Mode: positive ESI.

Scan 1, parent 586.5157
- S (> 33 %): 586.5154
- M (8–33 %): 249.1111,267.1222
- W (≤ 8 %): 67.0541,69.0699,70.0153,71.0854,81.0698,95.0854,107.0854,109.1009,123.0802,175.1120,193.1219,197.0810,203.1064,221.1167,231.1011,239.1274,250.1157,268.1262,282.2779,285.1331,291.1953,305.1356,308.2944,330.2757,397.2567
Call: Best ion formula, uncertain: C38H68NO3+. A better scan would help confirm this. Observed at 9.0 min.

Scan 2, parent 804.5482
- S (> 33 %): 86.0962 [C5H12N+],146.9814 [C2H5NaO4P+],621.4830
- M (8–33 %): 67.0542 [C5H7+],81.0697 [C6H9+],95.0853 [C7H11+],622.4858,745.4753 [C41H71NaO8P+],804.5484 [C44H80NNaO8P+ precursor]
- W (≤ 8 %): 69.0698,71.0729,79.0541,83.0854,87.0995,91.0540,93.0697,97.1010,105.0697,107.0853,109.1010 [C8H13+],119.0853,121.1009,123.1166,133.1008,135.1165,137.1323,147.1164,161.1322,164.9919,184.0728,188.0079,263.2365,465.2367,599.5018,600.5047,746.4781
Call: A weak lead: PC 36:4, C44H80NO8P, [M+Na]+. Observed at 9.0 min.

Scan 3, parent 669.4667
- S (> 33 %): 333.2028 [C18H30NaO4+],669.4681 [C39H66NaO7+ precursor]
- W (≤ 8 %): 55.0544,57.0701,59.0605,60.0446,67.0542 [C5H7+],69.0698 [C5H9+],71.0855,79.0542,81.0698 [C6H9+],83.0853,93.0698,95.0854 [C7H11+],97.1011,107.0850,109.1010,119.0854,121.1011,133.1011,169.0496,218.1535,244.1327,246.1484,290.1384,317.2080 [C18H30NaO3+],318.1336,334.2065,336.1433,337.2728 [C21H37O3+],354.1537,365.2287 [C19H34NaO5+],373.2348 [C21H34NaO4+],389.2294 [C21H34NaO5+],391.2449,392.2058
Call: Best ion formula, uncertain: C39H66NaO7+. A better scan would help confirm this. Observed at 9.0 min.

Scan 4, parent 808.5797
- S (> 33 %): 86.0962 [C5H12N+],146.9814 [C2H5NaO4P+]
- M (8–33 %): 81.0697 [C6H9+],95.0854 [C7H11+],184.0730,262.2523 [C18H32N+],603.5327,625.5137,749.5049,808.5822 [C44H84NNaO8P+ precursor]
- W (≤ 8 %): 57.0701,67.0542 [C5H7+],69.0699 [C5H9+],71.0729,71.0854,79.0542,83.0854 [C6H11+],87.0996,93.0697,97.1010 [C7H13+],107.0855,109.1010 [C8H13+],111.1166,121.1009 [C9H13+],123.1166,135.1166,147.9848,148.9857,188.0081 [C4H8NNaO4P+],265.2519,467.2523,604.5372,624.4985,626.5175,748.4880,750.5079
Call: Likely formula C44H84NO8P ([M+Na]+, ion C44H84NNaO8P+). Likely class: Glycerophospholipids. Observed at 9.0 min.

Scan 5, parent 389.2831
- S (> 33 %): 173.0957 [C12H13O+],249.1269 [C18H17O+],263.1426 [C19H19O+],264.1497 [C19H20O+•],389.2831 [C28H37O+ precursor]
- M (8–33 %): 69.0698 [C5H9+],214.1069,265.1548
- W (≤ 8 %): 57.0701,71.0855,81.0698 [C6H9+],83.0853 [C6H11+],93.0696,95.0853 [C7H11+],107.0854,109.1010 [C8H13+],123.1165,159.1163,174.0990,207.1153,215.1102,221.1335,223.1108,225.1264,235.1482,237.1272 [C17H17O+],245.1323,248.1194,250.1308,251.1420,266.1659,277.1581,291.1734,305.1895,318.1976,319.2043 [C23H27O+]
Call: Best ion formula, uncertain: C28H37O+. This ion alone may not settle the call. Observed at 9.1 min.

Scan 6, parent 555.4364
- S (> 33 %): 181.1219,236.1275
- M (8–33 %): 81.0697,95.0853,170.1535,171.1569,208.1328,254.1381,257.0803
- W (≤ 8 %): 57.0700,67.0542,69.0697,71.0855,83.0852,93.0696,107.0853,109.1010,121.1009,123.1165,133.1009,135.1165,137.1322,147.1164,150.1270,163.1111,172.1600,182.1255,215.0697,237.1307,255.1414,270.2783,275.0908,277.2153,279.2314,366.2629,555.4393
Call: Best ion formula, uncertain: C34H60NaO4+. This ion alone may not settle the call. Much of the strong signal is not assigned to this ion. Observed at 9.1 min.

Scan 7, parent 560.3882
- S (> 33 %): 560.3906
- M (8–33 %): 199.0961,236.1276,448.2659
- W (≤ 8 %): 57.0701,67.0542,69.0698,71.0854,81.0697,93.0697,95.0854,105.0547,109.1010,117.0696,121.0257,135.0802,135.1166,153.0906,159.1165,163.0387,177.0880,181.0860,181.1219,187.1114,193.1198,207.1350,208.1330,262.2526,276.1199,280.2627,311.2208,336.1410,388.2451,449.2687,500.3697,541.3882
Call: By mass alone: 159.1165 C12H15+, 135.1166 C10H15+, 135.0802 C9H11O+, 117.0696 C9H9+, 109.1010 C8H13+, 105.0547 C4H9O3+, 95.0854 C7H11+, 93.0697 C7H9+, 81.0697 C6H9+, 71.0854 C5H11+, 69.0698 C5H9+, 67.0542 C5H7+, 57.0701 C4H9+. Observed at 9.1 min.

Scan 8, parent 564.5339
- S (> 33 %): 62.0601 [C2H8NO+],282.2785 [C18H36NO+],308.2939 [C20H38NO+]
- M (8–33 %): 182.1536 [C11H20NO+],300.2889 [C18H38NO2+],309.3003,326.3045 [C20H40NO2+]
- W (≤ 8 %): 57.0700,69.0699,71.0855,81.0696,83.0854,95.0854,97.1010,98.0598,109.1009,183.1570,199.0964,234.1482,280.1536,283.2858,327.3076,366.3715
Call: Likely formula C36H69NO3 ([M+H]+, ion C36H70NO3+). A better scan would help confirm this. Observed at 9.1 min.
Ranked candidates for C36H69NO3 [M+H]+: N-hexadecanoyl-N-(2-hydroxyethyl)octadec-9-enamide, CCCCCCCCC=CCCCCCCCC(=O)N(CCO)C(=O)CCCCCCCCCCCCCCC: 0.17; CCCCCCCCC=CCCCCCCCC(=O)NCCOC(=O)CCCCCCCCCCCCCCC (in silico): 0.09; CCCCCCCCC=CCCCCCCCC(=O)OCCNC(=O)CCCCCCCCCCCCCCC (in silico): 0.06; not listed: 0.68

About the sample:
Species: Alternaria
Acquired on: Q Exactive
Material: fungal culture extract
Extract: ethyl acetate
Method: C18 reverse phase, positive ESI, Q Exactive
Time: 3 weeks
Title: Chemical and Genetic Fungal Diversity
Tags: LCMS, ALTERNARIA
Accession: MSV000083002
